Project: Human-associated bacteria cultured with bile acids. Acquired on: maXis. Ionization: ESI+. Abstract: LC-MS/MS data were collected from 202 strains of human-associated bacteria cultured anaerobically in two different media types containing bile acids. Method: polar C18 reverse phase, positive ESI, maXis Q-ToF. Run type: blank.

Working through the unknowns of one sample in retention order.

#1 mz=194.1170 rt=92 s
98.0578 8
106.0658 7 C7H8N+ (loss of C4H8O2)
107.0493 79 C7H7O+ (loss of C4H9NO)
108.0507 7
132.9047 10
135.0435 100 C8H7O2+ (loss of C3H9N)
136.0492 8
136.9328 4
141.9472 7
149.0465 6
150.0131 7
150.0851 6
155.0851 9
163.0823 8
167.0364 7
168.9252 9
170.9749 10
186.9336 7
192.1390 7
194.1140 8
Annotation: The ion is C11H16NO2+. A better scan would help confirm this. Estimated probability 0.98.

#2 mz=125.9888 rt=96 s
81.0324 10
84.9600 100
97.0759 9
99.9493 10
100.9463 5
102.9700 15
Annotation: Reads as inorganic or metal-containing ion. Estimated probability 0.80.

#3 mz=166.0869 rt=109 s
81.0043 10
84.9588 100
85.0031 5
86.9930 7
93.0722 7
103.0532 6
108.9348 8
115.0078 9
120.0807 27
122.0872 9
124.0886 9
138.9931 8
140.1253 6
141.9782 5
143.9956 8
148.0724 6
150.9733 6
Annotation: Ion C9H12NO2+, likely [M+H]+ of C9H11NO2; structure open. Much of the strong signal is not assigned to this ion.

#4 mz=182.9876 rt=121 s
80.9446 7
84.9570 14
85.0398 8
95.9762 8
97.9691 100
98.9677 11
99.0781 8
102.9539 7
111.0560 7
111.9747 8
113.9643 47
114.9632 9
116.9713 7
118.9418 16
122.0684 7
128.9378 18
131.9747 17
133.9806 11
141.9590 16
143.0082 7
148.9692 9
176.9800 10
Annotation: Ion formula probably C9H4NaOS+. Much of the strong signal is not assigned to this ion.

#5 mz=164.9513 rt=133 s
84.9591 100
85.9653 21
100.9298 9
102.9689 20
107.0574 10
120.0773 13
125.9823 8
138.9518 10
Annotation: Reads as inorganic or metal-containing ion. Estimated probability 0.65.

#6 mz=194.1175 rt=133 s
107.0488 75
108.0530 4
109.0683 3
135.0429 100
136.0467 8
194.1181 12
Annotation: The ion is C11H16NO2+. A better scan would help confirm this.

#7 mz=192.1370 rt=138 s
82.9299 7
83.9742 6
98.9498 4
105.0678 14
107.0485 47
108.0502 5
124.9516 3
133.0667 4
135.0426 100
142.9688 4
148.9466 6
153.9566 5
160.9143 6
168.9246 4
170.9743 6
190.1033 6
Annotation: The ion is C12H18NO+. A better scan would help confirm this. Much of the strong signal is not assigned to this ion.

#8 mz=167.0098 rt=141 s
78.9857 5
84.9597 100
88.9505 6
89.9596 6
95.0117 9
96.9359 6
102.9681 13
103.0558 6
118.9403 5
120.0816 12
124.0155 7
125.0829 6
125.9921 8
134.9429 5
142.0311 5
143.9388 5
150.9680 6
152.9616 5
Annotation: Reads as inorganic or metal-containing ion. Estimated probability 0.80.

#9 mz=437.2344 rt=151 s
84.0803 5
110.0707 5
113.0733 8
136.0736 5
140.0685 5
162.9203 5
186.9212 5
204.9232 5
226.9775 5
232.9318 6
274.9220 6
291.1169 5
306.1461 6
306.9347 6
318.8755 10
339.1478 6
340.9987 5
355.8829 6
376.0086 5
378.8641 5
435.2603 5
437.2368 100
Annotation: Ion formula probably C19H34N4NaO6+. Another ion of the same compound would help confirm this.

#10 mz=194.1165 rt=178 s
87.9352 7
99.0038 8
100.0283 10
104.0490 6 C7H6N+ (loss of C4H10O2)
107.0483 28 C7H7O+ (loss of C4H9NO)
108.0507 18
132.9032 5
132.9641 7
135.0440 100 C8H7O2+ (loss of C3H9N)
137.1266 6
141.9703 6
146.0278 7
149.1043 9
152.0425 7
153.0693 7
159.0040 7
160.9917 7
178.0883 9
192.0857 7
Annotation: The ion is C11H16NO2+. A better scan would help confirm this. Estimated probability 0.94.
Possible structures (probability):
  (4-carboxyphenyl)methyl-trimethylazanium, C[N+](C)(C)Cc1ccc(C(=O)O)cc1 as [M]+ (0.11)
  2-phenyl-2-(trimethylazaniumyl)acetate, C[N+](C)(C)C(C(=O)[O-])c1ccccc1 as [M+H]+ (0.03)
  C[N+](C)(C)CC(=O)c1ccc(O)cc1 as [M]+ (in silico) (0.03)
  not listed (0.83)

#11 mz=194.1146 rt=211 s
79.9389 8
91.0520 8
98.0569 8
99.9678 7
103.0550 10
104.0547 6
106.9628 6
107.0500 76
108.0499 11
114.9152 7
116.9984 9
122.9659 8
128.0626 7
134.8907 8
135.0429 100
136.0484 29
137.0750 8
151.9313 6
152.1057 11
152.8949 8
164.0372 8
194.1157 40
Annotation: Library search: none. No confident formula.

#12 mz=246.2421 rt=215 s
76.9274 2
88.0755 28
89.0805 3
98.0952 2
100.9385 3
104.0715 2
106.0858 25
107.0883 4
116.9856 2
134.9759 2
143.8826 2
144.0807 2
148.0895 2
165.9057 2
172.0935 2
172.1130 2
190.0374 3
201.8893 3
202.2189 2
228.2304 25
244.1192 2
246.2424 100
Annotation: The ion is C14H32NO2+. A better scan would help confirm this. Estimated probability 0.97.

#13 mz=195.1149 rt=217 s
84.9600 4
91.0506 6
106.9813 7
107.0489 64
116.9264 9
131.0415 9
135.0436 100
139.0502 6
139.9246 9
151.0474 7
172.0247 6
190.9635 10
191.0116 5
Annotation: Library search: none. No confident formula.

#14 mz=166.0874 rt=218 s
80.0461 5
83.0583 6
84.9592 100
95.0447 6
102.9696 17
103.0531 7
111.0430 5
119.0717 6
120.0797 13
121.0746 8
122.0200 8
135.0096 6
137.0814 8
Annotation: Ion formula probably C9H12NO2+. A better scan would help confirm this. Much of the strong signal is not assigned to this ion.

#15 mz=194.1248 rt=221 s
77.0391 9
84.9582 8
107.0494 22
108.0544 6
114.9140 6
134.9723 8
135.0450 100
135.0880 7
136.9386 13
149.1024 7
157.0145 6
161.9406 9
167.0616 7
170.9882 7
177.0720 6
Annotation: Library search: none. No confident formula.

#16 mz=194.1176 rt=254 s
77.0377 5 C6H5+
84.9589 9
95.0479 6
100.9435 4
105.0700 4 C8H9+ (loss of C3H7NO2)
107.0483 65 C7H7O+ (loss of C4H9NO)
108.0508 11
118.9891 5
124.9932 4
135.0438 100 C8H7O2+ (loss of C3H9N)
146.1023 6
151.0872 4
159.0311 5
165.0700 4
167.1573 5
169.9290 4
174.9828 6
188.8631 6
194.1189 12 C11H16NO2+ (precursor)
Annotation: The ion is C11H16NO2+. A better scan would help confirm this. Estimated probability 0.98.
Possible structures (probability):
  (4-carboxyphenyl)methyl-trimethylazanium, C[N+](C)(C)Cc1ccc(C(=O)O)cc1 as [M]+ (0.13)
  2-phenyl-2-(trimethylazaniumyl)acetate, C[N+](C)(C)C(C(=O)[O-])c1ccccc1 as [M+H]+ (0.03)
  C[N+](C)(C)CC(=O)c1ccc(O)cc1 as [M]+ (in silico) (0.03)
  not listed (0.81)

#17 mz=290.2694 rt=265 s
84.9592 11
88.0756 32 C4H10NO+
90.0545 11 C3H8NO2+
90.9734 10
93.0716 9
118.0846 17
122.0799 15
136.9170 8
183.0935 8
198.9249 9
214.2146 7
221.0645 7
224.9826 12
227.9487 8
238.0939 19
242.2489 100 C15H32NO+ (loss of CH4O2)
243.2527 26
250.9415 9
272.2574 10 C16H34NO2+ (loss of H2O)
278.9427 11
287.1623 9
290.2659 32 C16H36NO3+ (precursor)
Annotation: The ion is C16H36NO3+. A better scan would help confirm this. Estimated probability 0.95.

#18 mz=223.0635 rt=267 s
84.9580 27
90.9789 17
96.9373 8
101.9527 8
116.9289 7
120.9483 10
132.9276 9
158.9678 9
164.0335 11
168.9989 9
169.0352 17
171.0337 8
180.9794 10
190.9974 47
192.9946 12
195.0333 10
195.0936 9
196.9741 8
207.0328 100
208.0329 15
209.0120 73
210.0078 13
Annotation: Ion formula probably C9H19S3+. A better scan would help confirm this. Much of the strong signal is not assigned to this ion.

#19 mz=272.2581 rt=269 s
84.9591 4
86.0590 7
88.0756 27 C4H10NO+
97.1049 4
100.0741 15
101.0784 5
106.0854 8 C4H12NO2+
118.0865 4 C5H12NO2+
125.0958 4 C8H13O+
144.9252 7
150.8949 6
152.9651 4
184.0217 4
189.9269 4
226.2496 4
229.9827 5
230.9474 5
254.2477 100 C16H32NO+ (loss of H2O)
255.2529 6
256.2648 11
257.2659 5
272.2549 17
Annotation: Ion C16H34NO2+, likely [M+H]+ of C16H33NO2; structure open. Estimated probability 0.77.

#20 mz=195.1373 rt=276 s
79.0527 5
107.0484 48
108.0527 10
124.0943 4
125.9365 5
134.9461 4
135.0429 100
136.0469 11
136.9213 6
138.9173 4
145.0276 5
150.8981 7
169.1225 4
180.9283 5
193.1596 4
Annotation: Ion formula probably C12H19O2+. A better scan would help confirm this. Much of the strong signal is not assigned to this ion.

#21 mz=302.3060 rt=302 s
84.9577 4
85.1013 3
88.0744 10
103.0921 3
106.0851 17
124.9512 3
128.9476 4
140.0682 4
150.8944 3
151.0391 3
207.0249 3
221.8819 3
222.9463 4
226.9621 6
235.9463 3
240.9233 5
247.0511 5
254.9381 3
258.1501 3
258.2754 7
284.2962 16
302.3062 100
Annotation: Ion C18H40NO2+, likely [M+H]+ of C18H39NO2; structure open.

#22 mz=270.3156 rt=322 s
85.1014 3 C6H13+
102.1267 5 C6H16N+
184.2065 3 C12H26N+ (loss of C6H14)
186.2219 22 C12H28N+ (loss of C6H12)
187.2260 6
254.2477 1
270.3156 100 C18H40N+ (precursor)
Annotation: The ion is C18H40N+. A better scan would help confirm this. Estimated probability 0.97.
